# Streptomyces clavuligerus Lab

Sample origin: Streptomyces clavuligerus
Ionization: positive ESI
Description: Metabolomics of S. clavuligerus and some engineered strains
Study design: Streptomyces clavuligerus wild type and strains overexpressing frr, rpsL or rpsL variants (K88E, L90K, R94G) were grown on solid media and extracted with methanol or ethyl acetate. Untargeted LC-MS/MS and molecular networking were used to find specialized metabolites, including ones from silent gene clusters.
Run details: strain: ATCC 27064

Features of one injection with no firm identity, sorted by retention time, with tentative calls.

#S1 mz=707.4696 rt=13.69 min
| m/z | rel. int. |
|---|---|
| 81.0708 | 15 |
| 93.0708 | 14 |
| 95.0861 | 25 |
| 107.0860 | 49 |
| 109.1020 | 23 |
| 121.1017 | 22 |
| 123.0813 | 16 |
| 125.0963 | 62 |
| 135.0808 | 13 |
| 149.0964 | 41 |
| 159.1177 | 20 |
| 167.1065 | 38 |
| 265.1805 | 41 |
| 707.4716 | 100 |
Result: Composition C40H67O10+; not identified further. Estimated probability 0.93.
Fragment ions: 707.4716 = C40H67O10+ (precursor) | 265.1805 = C16H25O3+ | 167.1065 = C10H15O2+ | 159.1177 = C12H15+ | 149.0964 = C10H13O+ | 135.0808 = C9H11O+ | 125.0963 = C8H13O+ | 123.0813 = C8H11O+ | 121.1017 = C9H13+ | 109.1020 = C8H13+ | 107.0860 = C8H11+ | 95.0861 = C7H11+ | 93.0708 = C7H9+ | 81.0708 = C6H9+
Structure candidates, most likely first: Nigericin, COC1CC(CC2CCC(C)C(C(C)C(=O)O)O2)OC2(OC(C)(C3CCC(C)(C4OC(C5OC(O)(CO)C(C)CC5C)CC4C)O3)CC2C)C1C as [M+H-H2O]+ 30% | COC1CC(CC2CCC(C)C(C(C)C(=O)O)O2)OC2(OC(C)(C3CCC(C)(C4OC(C5OC(C=O)C(C)CC5C)CC4C)O3)CC2C)C1C as [M+H]+ 14% | Abierixin, COC1CC(CC(O)CCC(C)C=C(C)C(=O)O)OC2(OC(C)(C3CCC(C)(C4OC(C5OC(O)(CO)C(C)CC5C)CC4C)O3)CC2C)C1C as [M+H-H2O]+ 5% | none of these 51%

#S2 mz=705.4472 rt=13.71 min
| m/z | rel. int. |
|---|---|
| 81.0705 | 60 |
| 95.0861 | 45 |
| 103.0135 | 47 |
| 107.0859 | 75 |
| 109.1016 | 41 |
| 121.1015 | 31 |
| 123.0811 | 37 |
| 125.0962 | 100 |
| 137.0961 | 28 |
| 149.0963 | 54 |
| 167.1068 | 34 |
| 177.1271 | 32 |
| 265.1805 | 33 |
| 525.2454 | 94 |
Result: Low-mass fragments fit 149.0963 C10H13O+, 137.0961 C9H13O+, 125.0962 C8H13O+, 123.0811 C8H11O+, 121.1015 C9H13+, 109.1016 C8H13+, 107.0859 C8H11+, 95.0861 C7H11+, 81.0705 C6H9+.

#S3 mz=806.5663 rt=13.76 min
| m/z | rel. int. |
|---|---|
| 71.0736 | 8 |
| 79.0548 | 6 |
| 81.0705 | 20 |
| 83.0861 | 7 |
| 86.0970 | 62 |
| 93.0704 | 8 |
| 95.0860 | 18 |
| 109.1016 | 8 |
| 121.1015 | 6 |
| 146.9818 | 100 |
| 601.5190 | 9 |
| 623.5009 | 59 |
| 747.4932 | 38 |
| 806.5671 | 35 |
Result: C44H82NNaO8P+; most likely C44H82NO8P as [M+Na]+. No structure assigned. Estimated probability 0.82.
Fragment ions: 806.5671 = C44H82NNaO8P+ (precursor) | 747.4932 = C41H73NaO8P+ (C3H9N lost) | 146.9818 = C2H5NaO4P+ | 121.1015 = C9H13+ | 109.1016 = C8H13+ | 95.0860 = C7H11+ | 93.0704 = C7H9+ | 86.0970 = C5H12N+ | 83.0861 = C6H11+ | 81.0705 = C6H9+ | 79.0548 = C6H7+

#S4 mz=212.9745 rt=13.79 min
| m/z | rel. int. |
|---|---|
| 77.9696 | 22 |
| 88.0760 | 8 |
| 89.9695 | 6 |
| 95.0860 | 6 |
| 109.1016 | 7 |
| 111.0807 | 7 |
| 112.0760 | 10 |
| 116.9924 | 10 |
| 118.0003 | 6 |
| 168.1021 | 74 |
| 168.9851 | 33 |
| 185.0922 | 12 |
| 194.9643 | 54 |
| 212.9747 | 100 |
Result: Neutral losses: H2O to 194.9643, CO2 to 168.9851.

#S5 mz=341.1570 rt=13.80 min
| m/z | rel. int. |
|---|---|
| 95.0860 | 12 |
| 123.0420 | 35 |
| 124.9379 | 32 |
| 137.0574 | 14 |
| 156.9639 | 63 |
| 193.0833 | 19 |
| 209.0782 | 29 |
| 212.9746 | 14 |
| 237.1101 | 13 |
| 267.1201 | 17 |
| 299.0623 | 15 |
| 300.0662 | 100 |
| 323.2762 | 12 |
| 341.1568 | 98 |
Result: Composition C15H26NaO7+; not identified further. This scan alone may not settle the call.

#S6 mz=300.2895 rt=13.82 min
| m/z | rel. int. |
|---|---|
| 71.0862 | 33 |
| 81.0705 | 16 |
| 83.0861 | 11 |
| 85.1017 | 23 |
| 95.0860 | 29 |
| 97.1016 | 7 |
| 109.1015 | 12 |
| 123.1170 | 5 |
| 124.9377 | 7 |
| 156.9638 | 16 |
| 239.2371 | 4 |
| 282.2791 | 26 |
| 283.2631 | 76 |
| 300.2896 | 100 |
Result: Likely Palmitoylethanolamide, CCCCCCCCCCCCCCCC(=O)NCCO or a close isomer (C18H37NO2, [M+H]+). Estimated probability 0.74.
Fragment ions: 300.2896 = C18H38NO2+ (precursor) | 283.2631 = C18H35O2+ (NH3 lost) | 282.2791 = C18H36NO+ (H2O lost) | 239.2371 = C16H31O+ (C2H7NO lost) | 123.1170 = C9H15+ | 109.1015 = C8H13+ | 97.1016 = C7H13+ | 95.0860 = C7H11+ | 85.1017 = C6H13+ | 83.0861 = C6H11+ | 81.0705 = C6H9+ | 71.0862 = C5H11+
Structure candidates for C18H37NO2 [M+H]+, most likely first: Palmitoylethanolamide, CCCCCCCCCCCCCCCC(=O)NCCO 74% | 2-aminoethyl hexadecanoate, CCCCCCCCCCCCCCCC(=O)OCCN 4% | none of these 22%

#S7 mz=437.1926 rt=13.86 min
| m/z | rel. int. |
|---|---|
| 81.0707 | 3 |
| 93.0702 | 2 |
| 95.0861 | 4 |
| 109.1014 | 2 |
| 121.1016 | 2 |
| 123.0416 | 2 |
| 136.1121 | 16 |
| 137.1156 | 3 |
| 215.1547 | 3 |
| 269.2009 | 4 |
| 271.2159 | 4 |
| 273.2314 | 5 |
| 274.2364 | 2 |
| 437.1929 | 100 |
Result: Low-mass fragments fit 136.1121 C9H14N+, 121.1016 C9H13+, 109.1014 C8H13+, 95.0861 C7H11+, 93.0702 C7H9+.

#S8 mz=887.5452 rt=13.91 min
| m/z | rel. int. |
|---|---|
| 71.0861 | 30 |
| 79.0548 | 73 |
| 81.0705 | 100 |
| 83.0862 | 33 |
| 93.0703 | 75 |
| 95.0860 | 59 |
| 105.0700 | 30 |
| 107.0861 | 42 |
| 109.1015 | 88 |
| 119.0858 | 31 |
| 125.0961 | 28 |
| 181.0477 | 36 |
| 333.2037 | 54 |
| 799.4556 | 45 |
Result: Low-mass fragments fit 125.0961 C8H13O+, 119.0858 C9H11+, 109.1015 C8H13+, 107.0861 C8H11+, 105.0700 C8H9+, 95.0860 C7H11+, 93.0703 C7H9+, 83.0862 C6H11+, 81.0705 C6H9+, 79.0548 C6H7+, 71.0861 C5H11+.

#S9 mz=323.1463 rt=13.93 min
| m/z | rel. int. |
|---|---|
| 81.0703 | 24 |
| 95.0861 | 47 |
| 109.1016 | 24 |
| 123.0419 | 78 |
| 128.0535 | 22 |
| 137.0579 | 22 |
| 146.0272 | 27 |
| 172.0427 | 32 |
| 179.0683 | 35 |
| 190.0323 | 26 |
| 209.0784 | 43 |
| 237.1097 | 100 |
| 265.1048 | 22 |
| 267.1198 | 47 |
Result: Best ion formula, uncertain: C15H24NaO6+. Another ion of the same compound would help confirm this. Estimated probability 0.72.
Fragment ions: 267.1198 = C12H20NaO5+ (C3H4O lost) | 265.1048 = C12H18NaO5+ (C3H6O lost) | 237.1097 = C11H18NaO4+ (C4H6O2 lost) | 209.0784 = C9H14NaO4+ | 179.0683 = C8H12NaO3+ | 137.0579 = C6H10NaO2+ | 123.0419 = C5H8NaO2+ | 109.1016 = C8H13+ | 95.0861 = C7H11+ | 81.0703 = C6H9+

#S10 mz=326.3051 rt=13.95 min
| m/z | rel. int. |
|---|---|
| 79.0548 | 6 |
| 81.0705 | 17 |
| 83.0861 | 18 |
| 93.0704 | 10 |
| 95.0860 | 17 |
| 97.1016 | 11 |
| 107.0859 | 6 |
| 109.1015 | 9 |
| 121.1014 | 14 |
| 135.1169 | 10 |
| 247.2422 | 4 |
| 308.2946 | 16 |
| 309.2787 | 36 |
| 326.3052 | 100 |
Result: A weak lead: NAE 18:1, C20H39NO2, [M+H]+. Estimated probability 0.53.
Fragment ions: 326.3052 = C20H40NO2+ (precursor) | 309.2787 = C20H37O2+ (NH3 lost) | 308.2946 = C20H38NO+ (H2O lost) | 247.2422 = C18H31+ (C2H9NO2 lost) | 135.1169 = C10H15+ | 121.1014 = C9H13+ | 109.1015 = C8H13+ | 107.0859 = C8H11+ | 97.1016 = C7H13+ | 95.0860 = C7H11+ | 93.0704 = C7H9+ | 83.0861 = C6H11+ | 81.0705 = C6H9+ | 79.0548 = C6H7+

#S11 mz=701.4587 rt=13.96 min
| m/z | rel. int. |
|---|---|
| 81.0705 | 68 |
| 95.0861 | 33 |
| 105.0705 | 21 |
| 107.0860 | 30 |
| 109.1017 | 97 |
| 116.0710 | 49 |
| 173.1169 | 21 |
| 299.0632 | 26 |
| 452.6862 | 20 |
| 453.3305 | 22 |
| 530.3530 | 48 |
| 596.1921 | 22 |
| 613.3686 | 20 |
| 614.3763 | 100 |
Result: Low-mass fragments fit 116.0710 C5H10NO2+, 109.1017 C8H13+, 107.0860 C8H11+, 105.0705 C8H9+, 95.0861 C7H11+, 81.0705 C6H9+.

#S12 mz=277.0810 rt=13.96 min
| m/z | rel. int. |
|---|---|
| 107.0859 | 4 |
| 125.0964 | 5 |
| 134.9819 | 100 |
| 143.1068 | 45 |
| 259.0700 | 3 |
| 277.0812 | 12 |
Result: C9H19NaO6P+; most likely C9H19O6P as [M+Na]+. No structure assigned. Estimated probability 0.83.
Fragment ions: 277.0812 = C9H19NaO6P+ (precursor) | 143.1068 = C8H15O2+ | 134.9819 = CH5NaO4P+ | 125.0964 = C8H13O+

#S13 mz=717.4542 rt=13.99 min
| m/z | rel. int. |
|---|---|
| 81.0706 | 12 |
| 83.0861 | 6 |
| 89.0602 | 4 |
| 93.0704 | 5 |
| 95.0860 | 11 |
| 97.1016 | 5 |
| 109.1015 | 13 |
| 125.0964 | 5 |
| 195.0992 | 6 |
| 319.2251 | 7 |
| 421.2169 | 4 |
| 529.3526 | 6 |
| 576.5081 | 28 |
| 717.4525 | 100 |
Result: Low-mass fragments fit 125.0964 C8H13O+, 109.1015 C8H13+, 97.1016 C7H13+, 95.0860 C7H11+, 93.0704 C7H9+, 89.0602 C4H9O2+, 83.0861 C6H11+.

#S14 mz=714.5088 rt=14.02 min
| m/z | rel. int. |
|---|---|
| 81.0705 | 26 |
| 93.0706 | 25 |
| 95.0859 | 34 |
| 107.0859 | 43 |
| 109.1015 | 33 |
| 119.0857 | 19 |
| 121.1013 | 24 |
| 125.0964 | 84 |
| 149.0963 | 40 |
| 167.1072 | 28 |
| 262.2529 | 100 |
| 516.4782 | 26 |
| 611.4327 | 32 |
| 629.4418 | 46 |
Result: Low-mass fragments fit 167.1072 C10H15O2+, 149.0963 C10H13O+, 125.0964 C8H13O+, 121.1013 C9H13+, 119.0857 C9H11+, 109.1015 C8H13+, 107.0859 C8H11+, 95.0859 C7H11+, 81.0705 C6H9+. Candidate ion formulas, none certain: C39H73NO8P+ 0.23.

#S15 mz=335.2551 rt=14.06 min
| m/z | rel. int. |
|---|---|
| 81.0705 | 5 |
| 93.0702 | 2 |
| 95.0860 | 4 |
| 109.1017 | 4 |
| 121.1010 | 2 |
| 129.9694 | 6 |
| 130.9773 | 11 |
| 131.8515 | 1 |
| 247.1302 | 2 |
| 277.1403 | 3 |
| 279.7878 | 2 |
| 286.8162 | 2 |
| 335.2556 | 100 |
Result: Composition C19H36NaO3+; not identified further. Another ion of the same compound would help confirm this.

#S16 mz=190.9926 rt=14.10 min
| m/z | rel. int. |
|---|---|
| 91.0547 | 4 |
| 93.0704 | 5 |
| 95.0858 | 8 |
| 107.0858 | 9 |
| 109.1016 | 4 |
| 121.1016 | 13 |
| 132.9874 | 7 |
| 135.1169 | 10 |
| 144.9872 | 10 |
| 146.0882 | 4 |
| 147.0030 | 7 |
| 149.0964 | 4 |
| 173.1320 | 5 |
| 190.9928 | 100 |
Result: Neutral losses: CO2 to 147.0030, CH2O2 to 144.9872.

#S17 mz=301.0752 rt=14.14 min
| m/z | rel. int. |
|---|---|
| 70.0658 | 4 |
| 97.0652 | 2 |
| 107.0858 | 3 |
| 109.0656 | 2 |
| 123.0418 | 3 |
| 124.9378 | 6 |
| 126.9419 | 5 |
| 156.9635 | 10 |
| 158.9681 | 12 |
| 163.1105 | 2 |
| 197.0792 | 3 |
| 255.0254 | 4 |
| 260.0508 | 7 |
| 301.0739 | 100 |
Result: Low-mass fragments fit 107.0858 C8H11+, 97.0652 C6H9O+, 70.0658 C4H8N+.

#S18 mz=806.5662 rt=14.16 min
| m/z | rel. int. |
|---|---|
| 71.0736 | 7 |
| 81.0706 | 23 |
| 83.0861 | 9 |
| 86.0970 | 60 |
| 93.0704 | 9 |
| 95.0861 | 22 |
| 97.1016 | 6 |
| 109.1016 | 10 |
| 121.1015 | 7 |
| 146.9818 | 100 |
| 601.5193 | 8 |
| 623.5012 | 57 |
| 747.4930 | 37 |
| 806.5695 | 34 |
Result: C44H82NNaO8P+; most likely C44H82NO8P as [M+Na]+. No structure assigned. Likely class: Glycerophospholipids. Estimated probability 0.82.
Fragment ions: 806.5695 = C44H82NNaO8P+ (precursor) | 747.4930 = C41H73NaO8P+ (C3H9N lost) | 146.9818 = C2H5NaO4P+ | 121.1015 = C9H13+ | 109.1016 = C8H13+ | 97.1016 = C7H13+ | 95.0861 = C7H11+ | 93.0704 = C7H9+ | 86.0970 = C5H12N+ | 83.0861 = C6H11+ | 81.0706 = C6H9+

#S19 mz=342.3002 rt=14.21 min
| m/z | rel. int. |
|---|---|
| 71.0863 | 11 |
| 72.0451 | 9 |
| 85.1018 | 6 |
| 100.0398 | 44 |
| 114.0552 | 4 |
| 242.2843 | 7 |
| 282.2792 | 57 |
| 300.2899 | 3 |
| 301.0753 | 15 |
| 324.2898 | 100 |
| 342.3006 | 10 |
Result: Likely 4-(hexadecylamino)-4-oxobutanoic acid, CCCCCCCCCCCCCCCCNC(=O)CCC(=O)O or a close isomer (C20H39NO3, [M+H]+). Estimated probability 0.71.
Fragment ions: 342.3006 = C20H40NO3+ (precursor) | 324.2898 = C20H38NO2+ (H2O lost) | 282.2792 = C18H36NO+ (C2H4O2 lost) | 242.2843 = C16H36N+ | 100.0398 = C4H6NO2+ | 85.1018 = C6H13+ | 72.0451 = C3H6NO+ | 71.0863 = C5H11+
Structure candidates for C20H39NO3 [M+H]+, most likely first: 4-(hexadecylamino)-4-oxobutanoic acid, CCCCCCCCCCCCCCCCNC(=O)CCC(=O)O 71% | none of these 29%

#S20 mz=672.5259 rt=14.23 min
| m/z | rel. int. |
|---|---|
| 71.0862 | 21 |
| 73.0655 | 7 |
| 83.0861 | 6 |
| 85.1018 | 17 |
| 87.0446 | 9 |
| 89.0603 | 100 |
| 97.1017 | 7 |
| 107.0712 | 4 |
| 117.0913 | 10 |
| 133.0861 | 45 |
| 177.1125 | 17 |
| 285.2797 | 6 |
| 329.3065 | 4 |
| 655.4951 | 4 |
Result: Tentatively CCCCCCCCCCCCCCOCCOCCOCCOCCOCCOCCOCCOCCOCCOCCO or a related isomer (C34H70O11, [M+NH4]+). Estimated probability 0.57.
Fragment ions: 285.2797 = C18H37O2+ | 177.1125 = C8H17O4+ | 133.0861 = C6H13O3+ | 117.0913 = C6H13O2+ | 107.0712 = C4H11O3+ | 97.1017 = C7H13+ | 89.0603 = C4H9O2+ | 87.0446 = C4H7O2+ | 85.1018 = C6H13+ | 83.0861 = C6H11+ | 73.0655 = C4H9O+ | 71.0862 = C5H11+
Structure candidates for C34H70O11 [M+NH4]+, most likely first: CCCCCCCCCCCCCCOCCOCCOCCOCCOCCOCCOCCOCCOCCOCCO 57% | none of these 43%

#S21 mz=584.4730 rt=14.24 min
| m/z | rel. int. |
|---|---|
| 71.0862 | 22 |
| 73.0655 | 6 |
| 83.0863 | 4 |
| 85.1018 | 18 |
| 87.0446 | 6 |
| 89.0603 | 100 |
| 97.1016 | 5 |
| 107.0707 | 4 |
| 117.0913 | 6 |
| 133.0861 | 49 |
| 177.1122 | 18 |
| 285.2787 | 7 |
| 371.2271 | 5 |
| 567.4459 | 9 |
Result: Tentatively CCCCCCCCCCCCCCOCCOCCOCCOCCOCCOCCOCCOCCO or a related isomer (C30H62O9, [M+NH4]+). Estimated probability 0.65.
Fragment ions: 567.4459 = C30H63O9+ (NH3 lost) | 371.2271 = C16H35O9+ | 285.2787 = C18H37O2+ | 177.1122 = C8H17O4+ | 133.0861 = C6H13O3+ | 117.0913 = C6H13O2+ | 97.1016 = C7H13+ | 89.0603 = C4H9O2+ | 87.0446 = C4H7O2+ | 85.1018 = C6H13+ | 73.0655 = C4H9O+ | 71.0862 = C5H11+
Structure candidates for C30H62O9 [M+NH4]+, most likely first: CCCCCCCCCCCCCCOCCOCCOCCOCCOCCOCCOCCOCCO 65% | none of these 35%

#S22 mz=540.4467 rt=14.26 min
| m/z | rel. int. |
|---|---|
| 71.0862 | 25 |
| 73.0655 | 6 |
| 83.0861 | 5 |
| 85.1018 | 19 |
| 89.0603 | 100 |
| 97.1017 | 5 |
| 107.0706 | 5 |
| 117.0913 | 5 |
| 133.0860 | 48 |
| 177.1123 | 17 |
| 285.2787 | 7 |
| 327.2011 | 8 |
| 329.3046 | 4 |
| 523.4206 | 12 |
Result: Tentatively CCCCCCCCCCCCCCOCCOCCOCCOCCOCCOCCOCCO or a related isomer (C28H58O8, [M+NH4]+). Likely class: Organooxygen compounds. Estimated probability 0.53.
Fragment ions: 523.4206 = C28H59O8+ (NH3 lost) | 327.2011 = C14H31O8+ | 285.2787 = C18H37O2+ | 117.0913 = C6H13O2+ | 107.0706 = C4H11O3+ | 97.1017 = C7H13+ | 85.1018 = C6H13+ | 83.0861 = C6H11+ | 73.0655 = C4H9O+ | 71.0862 = C5H11+
Structure candidates for C28H58O8 [M+NH4]+, most likely first: CCCCCCCCCCCCCCOCCOCCOCCOCCOCCOCCOCCO 53% | none of these 47%

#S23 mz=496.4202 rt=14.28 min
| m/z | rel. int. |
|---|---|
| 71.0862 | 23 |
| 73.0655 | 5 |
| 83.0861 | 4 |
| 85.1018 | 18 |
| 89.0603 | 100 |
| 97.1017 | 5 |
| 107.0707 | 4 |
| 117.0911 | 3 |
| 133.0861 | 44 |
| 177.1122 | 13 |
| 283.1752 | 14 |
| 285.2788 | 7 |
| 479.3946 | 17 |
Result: Tentatively 3,6,9,12,15,18-Hexaoxadotriacontan-1-ol, CCCCCCCCCCCCCCOCCOCCOCCOCCOCCOCCO or a related isomer (C26H54O7, [M+NH4]+). Estimated probability 0.57.
Fragment ions: 479.3946 = C26H55O7+ (NH3 lost) | 283.1752 = C12H27O7+ | 97.1017 = C7H13+ | 85.1018 = C6H13+ | 83.0861 = C6H11+ | 73.0655 = C4H9O+ | 71.0862 = C5H11+
Structure candidates for C26H54O7 [M+NH4]+, most likely first: 3,6,9,12,15,18-Hexaoxadotriacontan-1-ol, CCCCCCCCCCCCCCOCCOCCOCCOCCOCCOCCO 57% | none of these 43%

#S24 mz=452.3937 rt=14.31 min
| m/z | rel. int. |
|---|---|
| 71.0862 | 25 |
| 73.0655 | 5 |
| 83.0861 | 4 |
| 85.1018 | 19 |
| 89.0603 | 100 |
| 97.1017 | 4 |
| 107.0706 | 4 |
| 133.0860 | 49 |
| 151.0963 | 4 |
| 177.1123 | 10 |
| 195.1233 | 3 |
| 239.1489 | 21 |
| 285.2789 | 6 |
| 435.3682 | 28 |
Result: Likely CCCCCCCCCCCCCCOCCOCCOCCOCCOCCO or a close isomer (C24H50O6, [M+NH4]+). Estimated probability 0.72.
Fragment ions: 435.3682 = C24H51O6+ (NH3 lost) | 239.1489 = C10H23O6+ | 151.0963 = C6H15O4+ | 97.1017 = C7H13+ | 85.1018 = C6H13+ | 83.0861 = C6H11+ | 73.0655 = C4H9O+ | 71.0862 = C5H11+
Structure candidates for C24H50O6 [M+NH4]+, most likely first: CCCCCCCCCCCCCCOCCOCCOCCOCCOCCO 72% | none of these 28%

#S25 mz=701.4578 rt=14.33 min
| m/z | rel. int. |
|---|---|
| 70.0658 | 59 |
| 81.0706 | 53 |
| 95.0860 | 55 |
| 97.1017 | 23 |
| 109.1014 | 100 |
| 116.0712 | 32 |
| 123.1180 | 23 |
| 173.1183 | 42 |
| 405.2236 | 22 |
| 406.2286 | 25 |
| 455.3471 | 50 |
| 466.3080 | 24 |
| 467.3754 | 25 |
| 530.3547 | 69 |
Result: Low-mass fragments fit 116.0712 C5H10NO2+, 109.1014 C8H13+, 97.1017 C7H13+, 95.0860 C7H11+, 81.0706 C6H9+.

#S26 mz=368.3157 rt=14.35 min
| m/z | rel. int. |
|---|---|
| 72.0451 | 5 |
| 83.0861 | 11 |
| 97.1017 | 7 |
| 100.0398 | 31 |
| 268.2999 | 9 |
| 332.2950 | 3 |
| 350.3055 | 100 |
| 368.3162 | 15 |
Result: Likely 4-[[(Z)-octadec-9-enyl]amino]-4-oxobutanoic acid, CCCCCCCCC=CCCCCCCCCNC(=O)CCC(=O)O or a close isomer (C22H41NO3, [M+H]+). Estimated probability 0.72.
Fragment ions: 368.3162 = C22H42NO3+ (precursor) | 350.3055 = C22H40NO2+ (H2O lost) | 268.2999 = C18H38N+ | 100.0398 = C4H6NO2+ | 97.1017 = C7H13+ | 83.0861 = C6H11+ | 72.0451 = C3H6NO+
Structure candidates for C22H41NO3 [M+H]+, most likely first: 4-[[(Z)-octadec-9-enyl]amino]-4-oxobutanoic acid, CCCCCCCCC=CCCCCCCCCNC(=O)CCC(=O)O 72% | none of these 28%

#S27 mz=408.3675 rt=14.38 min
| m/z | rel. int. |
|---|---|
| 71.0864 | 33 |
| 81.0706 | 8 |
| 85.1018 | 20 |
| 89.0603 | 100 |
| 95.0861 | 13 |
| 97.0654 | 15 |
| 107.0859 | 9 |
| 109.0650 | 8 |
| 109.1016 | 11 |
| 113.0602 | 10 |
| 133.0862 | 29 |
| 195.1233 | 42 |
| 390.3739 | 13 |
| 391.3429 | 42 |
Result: Tentatively 2-[2-[2-(2-tetradecoxyethoxy)ethoxy]ethoxy]ethanol, CCCCCCCCCCCCCCOCCOCCOCCOCCO or a related isomer (C22H46O5, [M+NH4]+). Estimated probability 0.50.
Fragment ions: 391.3429 = C22H47O5+ (NH3 lost) | 195.1233 = C8H19O5+ | 113.0602 = C6H9O2+ | 109.1016 = C8H13+ | 109.0650 = C7H9O+ | 107.0859 = C8H11+ | 97.0654 = C6H9O+ | 95.0861 = C7H11+ | 85.1018 = C6H13+ | 81.0706 = C6H9+ | 71.0864 = C5H11+
Structure candidates for C22H46O5 [M+NH4]+, most likely first: 2-[2-[2-(2-tetradecoxyethoxy)ethoxy]ethoxy]ethanol, CCCCCCCCCCCCCCOCCOCCOCCOCCO 43% | none of these 57%

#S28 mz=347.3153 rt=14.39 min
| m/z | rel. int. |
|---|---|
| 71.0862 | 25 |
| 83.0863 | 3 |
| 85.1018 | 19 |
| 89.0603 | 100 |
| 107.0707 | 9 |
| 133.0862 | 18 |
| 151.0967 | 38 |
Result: Likely 2-[2-(2-tetradecoxyethoxy)ethoxy]ethanol, CCCCCCCCCCCCCCOCCOCCOCCO or a close isomer (C20H42O4, [M+H]+). Likely class: Organooxygen compounds. Estimated probability 0.71.
Fragment ions: 151.0967 = C6H15O4+ | 107.0707 = C4H11O3+ | 85.1018 = C6H13+ | 71.0862 = C5H11+
Structure candidates for C20H42O4 [M+H]+, most likely first: 2-[2-(2-tetradecoxyethoxy)ethoxy]ethanol, CCCCCCCCCCCCCCOCCOCCOCCO 71% | none of these 29%

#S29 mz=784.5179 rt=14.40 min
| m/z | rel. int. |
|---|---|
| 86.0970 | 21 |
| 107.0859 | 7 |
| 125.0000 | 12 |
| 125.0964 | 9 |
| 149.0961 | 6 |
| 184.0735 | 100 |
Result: Low-mass fragments fit 149.0961 C10H13O+, 125.0964 C8H13O+, 107.0859 C8H11+, 86.0970 C5H12N+.
